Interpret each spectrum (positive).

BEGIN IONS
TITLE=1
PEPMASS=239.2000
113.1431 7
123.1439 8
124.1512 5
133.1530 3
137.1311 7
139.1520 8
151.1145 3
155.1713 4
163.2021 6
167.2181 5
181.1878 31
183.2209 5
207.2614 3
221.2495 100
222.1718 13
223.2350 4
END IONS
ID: Best ion formula, uncertain: C15H27O2+. This scan alone may not settle the call. Some main peaks are unassigned, so the spectrum may be mixed. It comes off at 568 s.

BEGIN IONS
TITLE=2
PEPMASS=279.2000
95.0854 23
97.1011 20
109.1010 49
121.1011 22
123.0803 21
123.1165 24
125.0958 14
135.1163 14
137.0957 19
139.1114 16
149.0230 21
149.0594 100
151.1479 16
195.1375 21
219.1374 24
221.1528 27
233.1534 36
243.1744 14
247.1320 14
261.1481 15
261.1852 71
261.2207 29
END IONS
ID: No confident match or formula. It comes off at 569 s.

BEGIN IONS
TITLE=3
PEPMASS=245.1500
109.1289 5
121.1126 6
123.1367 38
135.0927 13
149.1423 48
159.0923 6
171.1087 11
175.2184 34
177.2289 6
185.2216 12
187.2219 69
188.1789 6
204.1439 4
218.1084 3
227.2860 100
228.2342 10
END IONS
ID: The ion is C14H22NaO2+. This ion alone may not settle the call. Some main peaks are unassigned, so the spectrum may be mixed. It comes off at 571 s.

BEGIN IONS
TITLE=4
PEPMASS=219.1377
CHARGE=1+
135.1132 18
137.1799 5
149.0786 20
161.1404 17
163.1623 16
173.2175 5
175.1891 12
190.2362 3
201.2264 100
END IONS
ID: Best ion formula, uncertain: C14H19O2+. This scan alone may not settle the call. Some main peaks are unassigned, so the spectrum may be mixed. It comes off at 572 s.

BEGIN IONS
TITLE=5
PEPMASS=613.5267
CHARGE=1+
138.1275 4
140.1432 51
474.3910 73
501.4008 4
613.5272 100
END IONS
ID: By mass alone: 140.1432 C9H18N+. Tentative formulas, best first: C39H69N2O3+ (83% of fragment height). It comes off at 572 s.

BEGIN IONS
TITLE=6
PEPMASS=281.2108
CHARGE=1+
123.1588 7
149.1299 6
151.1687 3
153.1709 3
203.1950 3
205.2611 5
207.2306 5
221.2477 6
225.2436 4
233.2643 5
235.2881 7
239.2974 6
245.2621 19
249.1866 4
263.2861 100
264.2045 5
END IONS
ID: Best ion formula, uncertain: C17H29O3+. This scan alone may not settle the call. Some main peaks are unassigned, so the spectrum may be mixed. It comes off at 573 s.

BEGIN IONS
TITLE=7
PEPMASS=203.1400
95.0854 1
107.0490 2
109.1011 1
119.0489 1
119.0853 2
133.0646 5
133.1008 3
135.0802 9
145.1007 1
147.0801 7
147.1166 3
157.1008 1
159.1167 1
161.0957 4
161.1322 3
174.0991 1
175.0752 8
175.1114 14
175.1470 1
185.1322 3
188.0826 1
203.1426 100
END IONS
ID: Likely formula C14H18O ([M+H]+, ion C14H19O+). It comes off at 577 s.
Peak assignments: 95.0854: C7H11+; 107.0490: C7H7O+ loss of C7H12; 109.1011: C8H13+ loss of C6H6O; 119.0489: C8H7O+ loss of C6H12; 119.0853: C9H11+ loss of C5H8O; 133.0646: C9H9O+ loss of C5H10; 133.1008: C10H13+ loss of C4H6O; 135.0802: C9H11O+ loss of C5H8; 145.1007: C11H13+ loss of C3H6O; 147.0801: C10H11O+ loss of C4H8; 147.1166: C11H15+ loss of C3H4O; 157.1008: C12H13+ loss of C2H6O; 159.1167: C12H15+ loss of C2H4O; 161.0957: C11H13O+ loss of C3H6; 161.1322: C12H17+ loss of C2H2O; 175.1114: C12H15O+ loss of C2H4; 175.1470: C13H19+ loss of CO; 185.1322: C14H17+ loss of H2O; 203.1426: C14H19O+ (precursor)

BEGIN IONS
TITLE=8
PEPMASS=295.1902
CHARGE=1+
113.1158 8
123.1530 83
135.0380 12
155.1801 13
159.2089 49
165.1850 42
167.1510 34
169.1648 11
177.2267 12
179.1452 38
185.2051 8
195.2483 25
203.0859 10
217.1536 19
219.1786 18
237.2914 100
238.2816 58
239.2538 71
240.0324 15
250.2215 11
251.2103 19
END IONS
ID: Best ion formula, uncertain: C17H27O4+. This scan alone may not settle the call. Some main peaks are unassigned, so the spectrum may be mixed. It comes off at 583 s.

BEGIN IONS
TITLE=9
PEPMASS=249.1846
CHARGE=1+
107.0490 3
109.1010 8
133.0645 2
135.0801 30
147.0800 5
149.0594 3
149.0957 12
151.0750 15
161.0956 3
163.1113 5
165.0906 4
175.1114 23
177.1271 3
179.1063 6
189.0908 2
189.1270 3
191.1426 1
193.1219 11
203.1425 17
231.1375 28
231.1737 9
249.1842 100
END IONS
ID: Likely formula C16H24O2 ([M+H]+, ion C16H25O2+). It comes off at 583 s.
Peak assignments: 107.0490: C7H7O+; 109.1010: C8H13+; 133.0645: C9H9O+; 135.0801: C9H11O+; 147.0800: C10H11O+; 149.0594: C9H9O2+; 149.0957: C10H13O+; 151.0750: C9H11O2+ loss of C7H14; 161.0956: C11H13O+ loss of C5H12O; 163.1113: C11H15O+ loss of C5H10O; 165.0906: C10H13O2+ loss of C6H12; 175.1114: C12H15O+ loss of C4H10O; 177.1271: C12H17O+ loss of C4H8O; 179.1063: C11H15O2+ loss of C5H10; 189.1270: C13H17O+ loss of C3H8O; 191.1426: C13H19O+ loss of C3H6O; 193.1219: C12H17O2+ loss of C4H8; 203.1425: C14H19O+ loss of C2H6O; 231.1737: C16H23O+ loss of H2O; 249.1842: C16H25O2+ (precursor)
Chance of each structure for C16H24O2 [M+H]+: Phenethyl octanoate, CCCCCCCC(=O)OCCc1ccccc1 0.14; other 0.86

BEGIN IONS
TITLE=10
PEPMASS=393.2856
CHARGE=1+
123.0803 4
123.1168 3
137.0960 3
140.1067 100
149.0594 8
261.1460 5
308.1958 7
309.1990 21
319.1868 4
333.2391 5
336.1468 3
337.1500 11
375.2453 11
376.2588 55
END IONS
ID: Best ion formula, uncertain: C21H37N4O3+. This scan alone may not settle the call. It comes off at 587 s.
Peak assignments: 123.0803: C8H11O+; 140.1067: C8H14NO+; 149.0594: C9H9O2+; 308.1958: C16H26N3O3+ loss of C5H11N; 376.2588: C21H34N3O3+ loss of NH3

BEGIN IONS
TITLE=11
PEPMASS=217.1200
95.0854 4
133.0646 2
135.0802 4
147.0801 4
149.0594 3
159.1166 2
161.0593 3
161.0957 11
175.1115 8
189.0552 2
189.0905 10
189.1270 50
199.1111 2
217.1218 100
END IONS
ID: Likely formula C14H16O2 ([M+H]+, ion C14H17O2+). It comes off at 594 s.
Peak assignments: 95.0854: C7H11+; 133.0646: C9H9O+ loss of C5H8O; 135.0802: C9H11O+ loss of C5H6O; 147.0801: C10H11O+ loss of C4H6O; 149.0594: C9H9O2+ loss of C5H8; 161.0593: C10H9O2+ loss of C4H8; 161.0957: C11H13O+ loss of C3H4O; 175.1115: C12H15O+ loss of C2H2O; 189.0905: C12H13O2+ loss of C2H4; 189.1270: C13H17O+ loss of CO; 217.1218: C14H17O2+ (precursor)

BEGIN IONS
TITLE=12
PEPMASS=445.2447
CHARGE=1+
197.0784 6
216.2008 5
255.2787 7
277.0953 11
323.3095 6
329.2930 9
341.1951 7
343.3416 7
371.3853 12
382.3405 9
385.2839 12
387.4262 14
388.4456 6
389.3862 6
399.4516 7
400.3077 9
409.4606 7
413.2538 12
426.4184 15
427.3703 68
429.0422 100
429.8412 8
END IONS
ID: Likely siloxane background ion. This scan alone may not settle the call. It comes off at 595 s.

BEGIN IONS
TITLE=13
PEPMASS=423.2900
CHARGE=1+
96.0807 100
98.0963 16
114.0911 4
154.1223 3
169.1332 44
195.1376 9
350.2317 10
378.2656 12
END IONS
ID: By mass alone: 98.0963 C6H12N+, 96.0807 C6H10N+. It comes off at 596 s.

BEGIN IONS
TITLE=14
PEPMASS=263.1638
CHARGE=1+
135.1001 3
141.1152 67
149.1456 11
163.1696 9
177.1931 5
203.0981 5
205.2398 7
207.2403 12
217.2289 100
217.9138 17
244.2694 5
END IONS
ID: The ion is C16H23O3+. This scan alone may not settle the call. Some main peaks are unassigned, so the spectrum may be mixed. It comes off at 599 s.

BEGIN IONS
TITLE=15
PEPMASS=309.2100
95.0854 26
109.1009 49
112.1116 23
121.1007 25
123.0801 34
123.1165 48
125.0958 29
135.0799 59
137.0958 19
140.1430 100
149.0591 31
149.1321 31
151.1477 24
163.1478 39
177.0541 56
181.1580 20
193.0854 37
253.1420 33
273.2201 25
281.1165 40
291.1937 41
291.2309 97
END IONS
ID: By mass alone: 163.1478 C12H19+, 151.1477 C11H19+, 149.1321 C11H17+, 140.1430 C9H18N+, 123.1165 C9H15+, 121.1007 C9H13+, 112.1116 C7H14N+, 109.1009 C8H13+, 95.0854 C7H11+. It comes off at 600 s.

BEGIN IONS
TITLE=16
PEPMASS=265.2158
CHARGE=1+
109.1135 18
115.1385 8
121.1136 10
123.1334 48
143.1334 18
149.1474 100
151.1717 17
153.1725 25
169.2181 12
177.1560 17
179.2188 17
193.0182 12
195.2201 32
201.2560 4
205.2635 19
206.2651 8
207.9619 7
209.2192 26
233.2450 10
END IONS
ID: Best ion formula, uncertain: C17H29O2+. This scan alone may not settle the call. Some main peaks are unassigned, so the spectrum may be mixed. It comes off at 602 s.

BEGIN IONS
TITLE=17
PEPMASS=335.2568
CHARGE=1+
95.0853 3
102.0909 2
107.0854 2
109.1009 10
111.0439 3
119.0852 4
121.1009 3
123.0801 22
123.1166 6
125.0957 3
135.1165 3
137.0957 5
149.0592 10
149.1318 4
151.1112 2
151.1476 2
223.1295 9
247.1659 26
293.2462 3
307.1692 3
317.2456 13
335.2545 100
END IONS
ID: Losses from the precursor: H2O to 317.2456, C2H2O to 293.2462. By mass alone: 151.1476 C11H19+, 149.1318 C11H17+, 135.1165 C10H15+, 123.1166 C9H15+, 121.1009 C9H13+, 119.0852 C9H11+, 109.1009 C8H13+, 107.0854 C8H11+, 95.0853 C7H11+. It comes off at 603 s.

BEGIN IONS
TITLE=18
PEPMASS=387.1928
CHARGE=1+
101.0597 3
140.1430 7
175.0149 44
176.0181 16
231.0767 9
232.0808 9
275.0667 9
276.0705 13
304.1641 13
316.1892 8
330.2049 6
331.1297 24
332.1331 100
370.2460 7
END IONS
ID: Losses from the precursor: C4H8 to 331.1297. By mass alone: 140.1430 C9H18N+. It comes off at 604 s.

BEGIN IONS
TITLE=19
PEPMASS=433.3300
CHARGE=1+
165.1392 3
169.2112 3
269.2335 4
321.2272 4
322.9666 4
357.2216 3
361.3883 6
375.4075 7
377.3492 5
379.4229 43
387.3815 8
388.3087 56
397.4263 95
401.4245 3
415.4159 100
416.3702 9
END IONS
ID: The ion is C27H45O4+. This scan alone may not settle the call. Some main peaks are unassigned, so the spectrum may be mixed. It comes off at 605 s.

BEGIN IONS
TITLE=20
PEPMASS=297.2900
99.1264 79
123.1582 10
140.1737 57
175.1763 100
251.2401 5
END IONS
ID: The ion is C18H37N2O+. This scan alone may not settle the call. Some main peaks are unassigned, so the spectrum may be mixed. It comes off at 606 s.

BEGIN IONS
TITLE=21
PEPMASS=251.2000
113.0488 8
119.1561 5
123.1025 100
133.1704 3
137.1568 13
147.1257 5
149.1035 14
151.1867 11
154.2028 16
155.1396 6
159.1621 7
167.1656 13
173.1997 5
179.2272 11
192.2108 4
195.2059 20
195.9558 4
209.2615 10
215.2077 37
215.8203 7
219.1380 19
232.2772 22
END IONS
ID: The ion is C16H27O2+. This scan alone may not settle the call. Some main peaks are unassigned, so the spectrum may be mixed. It comes off at 607 s.

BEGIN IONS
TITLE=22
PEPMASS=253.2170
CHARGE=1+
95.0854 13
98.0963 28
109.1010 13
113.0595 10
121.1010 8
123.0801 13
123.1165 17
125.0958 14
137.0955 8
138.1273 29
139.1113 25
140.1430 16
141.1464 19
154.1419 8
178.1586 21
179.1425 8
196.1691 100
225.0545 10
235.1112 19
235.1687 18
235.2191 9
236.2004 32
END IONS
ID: By mass alone: 123.1165 C9H15+, 121.1010 C9H13+, 109.1010 C8H13+, 95.0854 C7H11+. It comes off at 607 s.

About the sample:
Organism: Homo sapiens
Acquired on: LTQ Orbitrap Velos
Study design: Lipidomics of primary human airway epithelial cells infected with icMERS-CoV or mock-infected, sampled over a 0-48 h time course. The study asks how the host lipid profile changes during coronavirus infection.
Sample: time: 12 h; treatment: mock infection; method: lipidomics LC-MS/MS positive mode, HSS T3 column, LTQ Orbitrap Velos; material: primary human airway epithelial cells
Data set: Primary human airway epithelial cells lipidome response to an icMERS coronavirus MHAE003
